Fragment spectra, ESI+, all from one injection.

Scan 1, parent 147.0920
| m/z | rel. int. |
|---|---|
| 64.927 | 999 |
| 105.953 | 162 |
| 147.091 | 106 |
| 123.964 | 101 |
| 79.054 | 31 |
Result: Best ion formula, uncertain: C9H11N2+. The call may need more than this one scan. Much of the strong signal is not assigned to this ion. Elutes at 14.3 min.

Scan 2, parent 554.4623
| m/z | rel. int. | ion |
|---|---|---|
| 89.059 | 999 |  |
| 133.086 | 533 |  |
| 90.063 | 111 |  |
| 87.043 | 68 | C4H7O2+ |
| 211.206 | 54 | C14H27O+ |
| 134.088 | 45 |  |
| 177.111 | 44 |  |
| 271.279 | 42 |  |
| 124.932 | 39 |  |
Result: Best ion formula, uncertain: C29H64NO8+. Elutes at 14.3 min.

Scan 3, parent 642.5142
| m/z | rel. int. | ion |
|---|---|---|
| 89.059 | 999 | C4H9O2+ |
| 133.086 | 526 | C6H13O3+ |
| 87.044 | 113 | C4H7O2+ |
| 177.112 | 53 | C8H17O4+ |
| 516.658 | 47 |  |
| 499.989 | 43 |  |
Result: Likely formula C33H68O10 ([M+NH4]+, ion C33H72NO10+). Elutes at 14.3 min.
Structure candidates for C33H68O10 [M+NH4]+, most likely first: CCCCCCCCCCCCCCCOCCOCCOCCOCCOCCOCCOCCOCCOCCO, p=0.46 | CCCCCCCCCCCCCC(C)OCCOCCOCCOCCOCCOCCOCCOCCOCCO (in silico), p=0.03 | none of these, p=0.51

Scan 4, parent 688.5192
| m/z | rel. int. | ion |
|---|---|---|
| 89.059 | 999 | C4H9O2+ |
| 133.085 | 539 | C6H13O3+ |
| 87.044 | 115 | C4H7O2+ |
| 177.113 | 45 | C8H17O4+ |
| 131.070 | 28 |  |
| 206.222 | 20 |  |
Result: Likely formula C34H70O12 ([M+NH4]+, ion C34H74NO12+). Elutes at 14.3 min.
Structure candidates for C34H70O12 [M+NH4]+, most likely first: CCCCCCCCCCCCOCCOCCOCCOCCOCCOCCOCCOCCOCCOCCOCCO, p=0.36 | CCCCCCCCCCC(C)OCCOCCOCCOCCOCCOCCOCCOCCOCCOCCOCCO (in silico), p=0.04 | none of these, p=0.60

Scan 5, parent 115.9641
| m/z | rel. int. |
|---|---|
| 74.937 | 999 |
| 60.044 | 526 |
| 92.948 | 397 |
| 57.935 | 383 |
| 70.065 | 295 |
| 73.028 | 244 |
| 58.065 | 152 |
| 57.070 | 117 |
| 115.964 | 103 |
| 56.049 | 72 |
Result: Reads as nickel adduct ion (NiC2H4NO+). Elutes at 14.4 min.

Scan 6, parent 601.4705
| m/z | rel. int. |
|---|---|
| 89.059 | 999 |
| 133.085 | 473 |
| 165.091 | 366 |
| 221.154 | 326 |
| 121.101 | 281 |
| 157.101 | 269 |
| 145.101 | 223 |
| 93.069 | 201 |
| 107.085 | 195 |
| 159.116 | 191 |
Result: Likely Polidocanol, CCCCCCCCCCCCOCCOCCOCCOCCOCCOCCOCCOCCOCCO or a close isomer (C30H62O10, [M+NH4]+). What was isolated is the M+1 isotope of that ion. Elutes at 14.4 min.

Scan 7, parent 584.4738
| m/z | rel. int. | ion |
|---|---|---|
| 89.059 | 999 | C4H9O2+ |
| 119.085 | 524 | C9H11+ |
| 145.101 | 513 | C11H13+ |
| 133.086 | 510 | C6H13O3+ |
| 133.101 | 417 | C10H13+ |
| 121.101 | 383 | C9H13+ |
| 93.069 | 362 | C7H9+ |
| 157.101 | 362 | C12H13+ |
| 159.117 | 323 | C12H15+ |
| 105.070 | 318 | C8H9+ |
Result: [M+NH4]+ of C30H62O9; a weak lead is CCCCCCCCCCCCCCOCCOCCOCCOCCOCCOCCOCCOCCO or something close to it. This scan alone may not settle the call. Elutes at 14.6 min.
Structure candidates for C30H62O9 [M+NH4]+, most likely first: CCCCCCCCCCCCCCOCCOCCOCCOCCOCCOCCOCCOCCO, p=0.51 | CCCCCCCCCCCCOCC(C)OCC(C)OCCOCCOCCOCCOCCOCCO, p=0.05 | none of these, p=0.44

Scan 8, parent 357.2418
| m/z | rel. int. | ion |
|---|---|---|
| 165.055 | 999 | C9H9O3+ |
| 95.085 | 146 | C7H11+ |
| 81.070 | 143 | C6H9+ |
| 123.117 | 125 | C9H15+ |
| 109.101 | 124 | C8H13+ |
| 179.071 | 107 | C10H11O3+ |
| 69.070 | 90 | C5H9+ |
| 149.133 | 41 | C11H17+ |
| 187.075 | 37 |  |
| 97.101 | 37 |  |
Result: Likely formula C23H32O3 ([M+H]+, ion C23H33O3+). Elutes at 14.7 min.

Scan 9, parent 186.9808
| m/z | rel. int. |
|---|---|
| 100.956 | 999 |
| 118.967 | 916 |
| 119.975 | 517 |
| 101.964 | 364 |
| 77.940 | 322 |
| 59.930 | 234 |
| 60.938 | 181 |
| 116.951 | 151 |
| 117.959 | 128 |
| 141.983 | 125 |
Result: Reads as inorganic or metal-containing ion. Elutes at 14.7 min.

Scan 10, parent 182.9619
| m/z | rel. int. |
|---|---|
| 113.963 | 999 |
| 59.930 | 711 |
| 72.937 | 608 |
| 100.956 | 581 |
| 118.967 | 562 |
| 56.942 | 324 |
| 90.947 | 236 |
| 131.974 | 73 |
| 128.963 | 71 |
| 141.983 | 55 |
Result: Reads as inorganic or metal-containing ion. Elutes at 14.7 min.

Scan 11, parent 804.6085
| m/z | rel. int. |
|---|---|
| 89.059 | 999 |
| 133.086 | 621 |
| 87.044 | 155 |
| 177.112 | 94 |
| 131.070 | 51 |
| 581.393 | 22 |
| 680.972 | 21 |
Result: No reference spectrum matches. Formula: undetermined. Small ions: 133.086 C6H13O3+, 131.070 C6H11O3+, 89.059 C4H9O2+, 87.044 C4H7O2+. Possible markers: 133.086 (polyethylene glycol unit), 89.059 (polyethylene glycol unit). Elutes at 14.8 min.

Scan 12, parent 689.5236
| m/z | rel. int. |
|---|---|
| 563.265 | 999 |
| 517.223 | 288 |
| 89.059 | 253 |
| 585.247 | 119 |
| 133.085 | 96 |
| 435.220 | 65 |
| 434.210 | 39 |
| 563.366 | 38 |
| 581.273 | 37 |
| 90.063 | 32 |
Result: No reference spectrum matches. Formula: undetermined. Small ions: 133.085 C6H13O3+, 89.059 C4H9O2+. Possible markers: 89.059 (polyethylene glycol unit). Elutes at 14.8 min.

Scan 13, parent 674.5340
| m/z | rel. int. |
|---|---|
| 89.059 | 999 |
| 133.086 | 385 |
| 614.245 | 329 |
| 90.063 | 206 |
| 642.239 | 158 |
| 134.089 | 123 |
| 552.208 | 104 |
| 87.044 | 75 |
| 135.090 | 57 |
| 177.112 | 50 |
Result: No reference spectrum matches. Formula: undetermined. Small ions: 133.086 C6H13O3+, 89.059 C4H9O2+, 87.044 C4H7O2+. Possible markers: 133.086 (polyethylene glycol unit), 89.059 (polyethylene glycol unit). Elutes at 14.9 min.

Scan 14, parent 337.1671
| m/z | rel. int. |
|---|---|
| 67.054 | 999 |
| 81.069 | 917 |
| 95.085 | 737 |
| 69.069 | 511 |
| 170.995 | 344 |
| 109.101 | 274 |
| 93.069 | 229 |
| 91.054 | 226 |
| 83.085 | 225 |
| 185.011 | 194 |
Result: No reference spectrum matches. Formula: undetermined. Small ions: 109.101 C8H13+, 95.085 C7H11+, 93.069 C7H9+, 91.054 C7H7+, 83.085 C6H11+, 81.069 C6H9+, 69.069 C5H9+, 67.054 C5H7+. Possible markers: 91.054 (benzyl or tropylium). Elutes at 14.9 min.

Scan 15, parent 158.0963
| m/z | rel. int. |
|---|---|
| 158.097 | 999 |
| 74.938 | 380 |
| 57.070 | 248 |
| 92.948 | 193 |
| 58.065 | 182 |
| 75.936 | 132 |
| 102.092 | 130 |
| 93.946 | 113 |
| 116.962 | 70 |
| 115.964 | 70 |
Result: Best ion formula, uncertain: C11H12N+. The call may need more than this one scan. Elutes at 15.0 min.

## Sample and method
Organism or sample type: Piper fimbriulatum
Method: Orbitrap ID-X, LC-MS/MS
Study: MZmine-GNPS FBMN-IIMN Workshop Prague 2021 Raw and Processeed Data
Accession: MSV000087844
